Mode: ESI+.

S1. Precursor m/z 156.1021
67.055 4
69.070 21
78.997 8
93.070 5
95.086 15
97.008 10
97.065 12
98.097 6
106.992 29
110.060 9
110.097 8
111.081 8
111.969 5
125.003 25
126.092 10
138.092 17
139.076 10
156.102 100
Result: Ion C8H14NO2+, likely [M+H]+ of C8H13NO2; structure open. Estimated probability 0.80. Elutes at 2.5 min.
Peaks: 156.102 precursor; 139.076 C8H11O2+ loss of NH3; 138.092 C8H12NO+ loss of H2O; 126.092 C7H12NO+ loss of CH2O; 111.081 C7H11O+ loss of CH3NO; 110.097 C7H12N+ loss of CH2O2; 110.060 C6H8NO+ loss of C2H6O; 98.097 C6H12N+ loss of C2H2O2; 97.065 C6H9O+ loss of C2H5NO; 95.086 C7H11+ loss of CH3NO2; 93.070 C7H9+ loss of CH5NO2; 69.070 C5H9+ loss of C3H5NO2; 67.055 C5H7+ loss of C3H7NO2

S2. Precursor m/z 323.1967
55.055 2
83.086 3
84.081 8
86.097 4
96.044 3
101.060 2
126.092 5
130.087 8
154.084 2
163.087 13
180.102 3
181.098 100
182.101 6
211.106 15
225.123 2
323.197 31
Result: Tentative composition C17H27N2O4+. This spectrum alone may not be enough to confirm it. Estimated probability 0.66. Elutes at 2.6 min.
Peaks: 323.197 precursor; 181.098 C9H13N2O2+; 163.087 C9H11N2O+; 130.087 C6H12NO2+; 126.092 C7H12NO+; 86.097 C5H12N+; 84.081 C5H10N+

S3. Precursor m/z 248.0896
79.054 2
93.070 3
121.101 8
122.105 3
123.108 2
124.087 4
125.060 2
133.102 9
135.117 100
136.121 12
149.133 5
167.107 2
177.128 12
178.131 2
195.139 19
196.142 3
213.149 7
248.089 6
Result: Tentative composition C11H15NNaO4+. Another ion of the same compound would help confirm this. Estimated probability 0.72. Elutes at 2.6 min.
Peaks: 248.089 precursor; 135.117 C10H15+; 133.102 C10H13+; 121.101 C9H13+

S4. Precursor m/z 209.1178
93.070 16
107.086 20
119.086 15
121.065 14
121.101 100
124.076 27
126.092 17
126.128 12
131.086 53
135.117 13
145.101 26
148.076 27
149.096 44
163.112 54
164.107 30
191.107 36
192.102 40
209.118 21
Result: Losses from the precursor: H2O to 191.107, CH2O2 to 163.112, C2H4O2 to 149.096, CH2O2 + H2O to 145.101. Small ions: 164.107 C10H14NO+, 163.112 C11H15O+, 149.096 C10H13O+, 145.101 C11H13+, 135.117 C10H15+, 131.086 C10H11+, 121.101 C9H13+, 121.065 C8H9O+, 119.086 C9H11+, 107.086 C8H11+, 93.070 C7H9+. Elutes at 2.7 min.

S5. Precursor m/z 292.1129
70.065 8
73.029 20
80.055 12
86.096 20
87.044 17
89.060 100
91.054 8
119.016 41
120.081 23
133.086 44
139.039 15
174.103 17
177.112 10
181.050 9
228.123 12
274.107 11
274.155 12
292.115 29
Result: Small ions: 174.103 C10H12N3+, 133.086 C6H13O3+, 120.081 C8H10N+, 91.054 C7H7+, 89.060 C4H9O2+, 87.044 C4H7O2+, 86.096 C5H12N+, 73.029 C3H5O2+, 70.065 C4H8N+. Elutes at 2.7 min.

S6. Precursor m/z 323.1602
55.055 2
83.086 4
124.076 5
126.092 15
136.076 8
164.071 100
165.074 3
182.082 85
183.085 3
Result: Tentative composition C16H23N2O5+. Estimated probability 0.51. Elutes at 2.7 min.
Peaks: 182.082 C9H12NO3+; 164.071 C9H10NO2+; 136.076 C8H10NO+; 126.092 C7H12NO+; 124.076 C7H10NO+

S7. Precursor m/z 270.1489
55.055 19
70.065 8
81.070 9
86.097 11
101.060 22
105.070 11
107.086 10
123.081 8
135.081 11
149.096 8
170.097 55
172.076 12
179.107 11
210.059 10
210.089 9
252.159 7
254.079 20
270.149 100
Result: Tentative composition C17H20NO2+. Estimated probability 0.79. Elutes at 2.8 min.
Peaks: 270.149 precursor; 179.107 C11H15O2+ loss of C6H5N; 172.076 C11H10NO+ loss of C6H10O; 170.097 C12H12N+; 149.096 C10H13O+; 135.081 C9H11O+; 123.081 C8H11O+; 107.086 C8H11+; 105.070 C8H9+; 101.060 C5H9O2+; 86.097 C5H12N+; 81.070 C6H9+; 70.065 C4H8N+; 55.055 C4H7+

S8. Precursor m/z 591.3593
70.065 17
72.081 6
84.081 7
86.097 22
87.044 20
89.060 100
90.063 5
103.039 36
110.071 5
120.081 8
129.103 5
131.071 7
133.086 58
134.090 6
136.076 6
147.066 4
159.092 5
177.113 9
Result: Small ions: 136.076 C8H10NO+, 133.086 C6H13O3+, 131.071 C6H11O3+, 129.103 C6H13N2O+, 120.081 C8H10N+, 103.039 C4H7O3+, 89.060 C4H9O2+, 87.044 C4H7O2+, 86.097 C5H12N+, 84.081 C5H10N+, 72.081 C4H10N+, 70.065 C4H8N+. Elutes at 2.8 min.

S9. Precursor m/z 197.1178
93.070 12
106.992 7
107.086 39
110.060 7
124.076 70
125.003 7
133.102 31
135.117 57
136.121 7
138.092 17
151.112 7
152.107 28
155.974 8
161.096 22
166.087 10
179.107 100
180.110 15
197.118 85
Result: Likely Loliolide, CC1(C)CC(O)CC2(C)OC(=O)C=C12 or a close isomer (C11H16O3, [M+H]+). Estimated probability 0.74. Elutes at 2.9 min.
Ranked candidates for C11H16O3 [M+H]+: Loliolide, CC1(C)CC(O)CC2(C)OC(=O)C=C12: 0.48; CCC=CC1=C(CC(C)O)C(=O)OC1 (in silico): 0.05; CC(C)(O)C1C2CC3OC(=O)C1C3C2: 0.04; not listed: 0.43
Peaks: 197.118 precursor; 179.107 C11H15O2+ loss of H2O; 161.096 C11H13O+ loss of 2 H2O; 151.112 C10H15O+ loss of CH2O2; 135.117 C10H15+ loss of CH2O3; 133.102 C10H13+ loss of CH2O2 + H2O; 107.086 C8H11+ loss of C3H6O3; 93.070 C7H9+

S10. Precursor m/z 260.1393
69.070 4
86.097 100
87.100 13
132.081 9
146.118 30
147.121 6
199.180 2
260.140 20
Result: Candidate ion formulas, none certain: C14H18N3O2+ 0.87. The first would be C14H17N3O2 as [M+H]+. Under C14H18N3O2+: assigned ions: 132.081 C9H10N+, 86.097 C5H12N+, 69.070 C5H9+. Elutes at 2.9 min.

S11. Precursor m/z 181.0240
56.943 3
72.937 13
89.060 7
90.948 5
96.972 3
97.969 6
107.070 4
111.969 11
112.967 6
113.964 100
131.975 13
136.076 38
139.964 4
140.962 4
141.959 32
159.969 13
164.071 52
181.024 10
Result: Likely inorganic or metal-containing ion. Estimated probability 0.80. Elutes at 2.9 min.

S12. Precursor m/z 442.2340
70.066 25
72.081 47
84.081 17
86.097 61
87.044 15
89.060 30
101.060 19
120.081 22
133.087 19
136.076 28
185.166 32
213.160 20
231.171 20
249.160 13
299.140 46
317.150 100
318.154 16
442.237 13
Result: Tentative composition C24H32N3O5+. Estimated probability 0.51. Elutes at 3.0 min.
Peaks: 442.237 precursor; 317.150 C17H21N2O4+; 299.140 C17H19N2O3+; 249.160 C14H21N2O2+; 231.171 C11H23N2O3+; 213.160 C11H21N2O2+; 185.166 C10H21N2O+; 136.076 C8H10NO+; 120.081 C8H10N+; 101.060 C5H9O2+; 87.044 C4H7O2+; 86.097 C5H12N+; 84.081 C5H10N+; 72.081 C4H10N+; 70.066 C4H8N+

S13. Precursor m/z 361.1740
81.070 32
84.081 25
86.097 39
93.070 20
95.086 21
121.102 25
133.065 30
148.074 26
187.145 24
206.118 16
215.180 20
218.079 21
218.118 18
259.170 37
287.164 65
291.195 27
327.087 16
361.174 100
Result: Tentative composition C17H26N2NaO5+. Another ion of the same compound would help confirm this. Estimated probability 0.61. Elutes at 3.0 min.
Peaks: 361.174 precursor; 218.118 C13H16NO2+; 218.079 C10H13NNaO3+; 215.180 C16H23+; 206.118 C12H16NO2+; 187.145 C9H19N2O2+; 148.074 C7H11NNaO+; 133.065 C9H9O+; 121.102 C9H13+; 95.086 C7H11+; 93.070 C7H9+; 86.097 C5H12N+; 84.081 C5H10N+; 81.070 C6H9+

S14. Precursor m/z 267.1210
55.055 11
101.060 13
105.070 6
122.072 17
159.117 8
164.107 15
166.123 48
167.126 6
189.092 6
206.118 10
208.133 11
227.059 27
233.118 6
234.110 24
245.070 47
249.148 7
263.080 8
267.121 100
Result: Composition C12H20NaO5+; not identified further. Another ion of the same compound would help confirm this. Elutes at 3.0 min.

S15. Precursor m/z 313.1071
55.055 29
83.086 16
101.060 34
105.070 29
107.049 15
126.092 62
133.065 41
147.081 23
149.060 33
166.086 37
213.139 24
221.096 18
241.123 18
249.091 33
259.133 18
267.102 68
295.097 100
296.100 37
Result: Ion C18H17O5+, likely [M+H]+ of C18H16O5; structure open. Estimated probability 0.85. Elutes at 3.2 min.
Peaks: 295.097 C18H15O4+ loss of H2O; 267.102 C17H15O3+ loss of CH2O2; 249.091 C17H13O2+ loss of CH2O2 + H2O; 241.123 C16H17O2+ loss of C2O3; 221.096 C16H13O+ loss of C2H4O4; 149.060 C9H9O2+; 147.081 C10H11O+; 133.065 C9H9O+; 107.049 C7H7O+; 105.070 C8H9+; 101.060 C5H9O2+; 83.086 C6H11+; 55.055 C4H7+

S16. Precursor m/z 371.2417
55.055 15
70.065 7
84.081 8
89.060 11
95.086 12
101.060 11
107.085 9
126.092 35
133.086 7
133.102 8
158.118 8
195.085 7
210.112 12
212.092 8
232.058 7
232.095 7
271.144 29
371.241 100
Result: Small ions: 158.118 C8H16NO2+, 133.102 C10H13+, 133.086 C6H13O3+, 126.092 C7H12NO+, 107.085 C8H11+, 101.060 C5H9O2+, 95.086 C7H11+, 89.060 C4H9O2+, 84.081 C5H10N+, 70.065 C4H8N+, 55.055 C4H7+. Elutes at 3.2 min.

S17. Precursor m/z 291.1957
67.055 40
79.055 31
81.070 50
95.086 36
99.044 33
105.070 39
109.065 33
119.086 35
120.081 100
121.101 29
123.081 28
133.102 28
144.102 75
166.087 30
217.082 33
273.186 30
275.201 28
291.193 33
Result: Losses from the precursor: H2O to 273.186. Small ions: 133.102 C10H13+, 123.081 C8H11O+, 121.101 C9H13+, 119.086 C9H11+, 109.065 C7H9O+, 105.070 C8H9+, 99.044 C5H7O2+, 95.086 C7H11+, 81.070 C6H9+, 79.055 C6H7+, 67.055 C5H7+. Elutes at 3.2 min.

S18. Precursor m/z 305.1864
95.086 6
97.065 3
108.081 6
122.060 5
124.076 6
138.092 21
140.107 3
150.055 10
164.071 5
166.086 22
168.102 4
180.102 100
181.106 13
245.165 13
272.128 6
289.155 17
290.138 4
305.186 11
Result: Ion C17H25N2O3+, likely [M+H]+ of C17H24N2O3; structure open. Estimated probability 0.78. Elutes at 3.2 min.
Peaks: 305.186 precursor; 289.155 C16H21N2O3+ loss of CH4; 245.165 C15H21N2O+ loss of C2H4O2; 180.102 C10H14NO2+; 168.102 C9H14NO2+; 166.086 C9H12NO2+; 164.071 C9H10NO2+; 150.055 C8H8NO2+; 138.092 C8H12NO+; 124.076 C7H10NO+; 122.060 C7H8NO+; 108.081 C7H10N+; 95.086 C7H11+

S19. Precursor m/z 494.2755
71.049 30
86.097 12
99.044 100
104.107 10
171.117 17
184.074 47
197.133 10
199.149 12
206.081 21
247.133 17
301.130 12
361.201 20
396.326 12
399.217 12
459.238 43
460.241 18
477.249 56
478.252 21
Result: Losses from the precursor: NH3 to 477.249, H2O + NH3 to 459.238. Candidate ion formulas, none certain: C26H40NO8+ 0.86. Under C26H40NO8+: fragment formulas: 477.249 C26H37O8+, 459.238 C26H35O7+, 399.217 C24H31O5+, 361.201 C21H29O5+, 301.130 C14H21O7+, 247.133 C15H19O3+, 206.081 C11H12NO3+, 199.149 C15H19+, 197.133 C15H17+, 171.117 C13H15+, 99.044 C5H7O2+, 71.049 C4H7O+. Elutes at 3.2 min.

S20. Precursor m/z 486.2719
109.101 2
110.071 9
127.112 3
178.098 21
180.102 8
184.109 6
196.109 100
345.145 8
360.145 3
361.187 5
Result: Small ions: 110.071 C5H8N3+. Candidate ion formulas, none certain: C25H36N5O5+ 0.35. Elutes at 3.3 min.

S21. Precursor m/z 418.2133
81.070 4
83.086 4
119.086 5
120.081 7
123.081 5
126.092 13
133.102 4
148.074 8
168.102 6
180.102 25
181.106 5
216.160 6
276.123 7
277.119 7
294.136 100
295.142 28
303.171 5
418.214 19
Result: Small ions: 126.092 C7H12NO+, 123.081 C8H11O+, 120.081 C8H10N+, 119.086 C9H11+. Elutes at 3.3 min.

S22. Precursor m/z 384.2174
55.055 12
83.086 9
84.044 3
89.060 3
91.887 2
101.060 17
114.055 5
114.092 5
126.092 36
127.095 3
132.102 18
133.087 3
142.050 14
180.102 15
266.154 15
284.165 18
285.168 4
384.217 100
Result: Tentative composition C23H30NO4+. Estimated probability 0.51. Elutes at 3.3 min.
Peaks: 384.217 precursor; 284.165 C18H22NO2+; 266.154 C18H20NO+; 180.102 C10H14NO2+; 142.050 C6H8NO3+; 132.102 C6H14NO2+; 126.092 C7H12NO+; 114.092 C6H12NO+; 114.055 C5H8NO2+; 101.060 C5H9O2+; 84.044 C4H6NO+; 83.086 C6H11+; 55.055 C4H7+

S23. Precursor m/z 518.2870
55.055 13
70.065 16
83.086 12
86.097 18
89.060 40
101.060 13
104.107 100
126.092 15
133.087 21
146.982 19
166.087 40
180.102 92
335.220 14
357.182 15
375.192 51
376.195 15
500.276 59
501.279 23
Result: Losses from the precursor: H2O to 500.276. Candidate ion formulas, none certain: C27H40N3O7+ 0.64. The first would be C27H39N3O7 as [M+H]+. Under C27H40N3O7+: main product ions: 500.276 C27H38N3O6+, 375.192 C20H27N2O5+, 357.182 C20H25N2O4+, 180.102 C10H14NO2+, 166.087 C9H12NO2+, 126.092 C7H12NO+, 104.107 C5H14NO+, 101.060 C5H9O2+, 86.097 C5H12N+, 83.086 C6H11+, 70.065 C4H8N+, 55.055 C4H7+. Elutes at 3.4 min.

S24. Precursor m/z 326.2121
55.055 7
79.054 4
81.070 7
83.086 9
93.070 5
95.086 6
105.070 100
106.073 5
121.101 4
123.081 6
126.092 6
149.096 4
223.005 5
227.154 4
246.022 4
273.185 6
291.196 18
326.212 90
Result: Tentative composition C21H28NO2+. Estimated probability 0.84. Elutes at 3.4 min.
Peaks: 326.212 precursor; 273.185 C18H25O2+ loss of C3H3N; 149.096 C10H13O+; 126.092 C7H12NO+; 123.081 C8H11O+; 105.070 C8H9+; 95.086 C7H11+; 93.070 C7H9+; 83.086 C6H11+; 81.070 C6H9+; 55.055 C4H7+

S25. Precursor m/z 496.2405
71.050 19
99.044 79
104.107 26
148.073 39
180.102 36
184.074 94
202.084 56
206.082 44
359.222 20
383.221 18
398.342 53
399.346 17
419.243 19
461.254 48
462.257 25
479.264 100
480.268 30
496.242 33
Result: Small ions: 104.107 C5H14NO+, 99.044 C5H7O2+, 71.050 C4H7O+. Elutes at 3.5 min.

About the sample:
Species: Homo sapiens
Acquired on: Q Exactive
Treatment: vegan diet
Material: feces
Material form: aqueous
Extract: methanol-water (1:1)
Method: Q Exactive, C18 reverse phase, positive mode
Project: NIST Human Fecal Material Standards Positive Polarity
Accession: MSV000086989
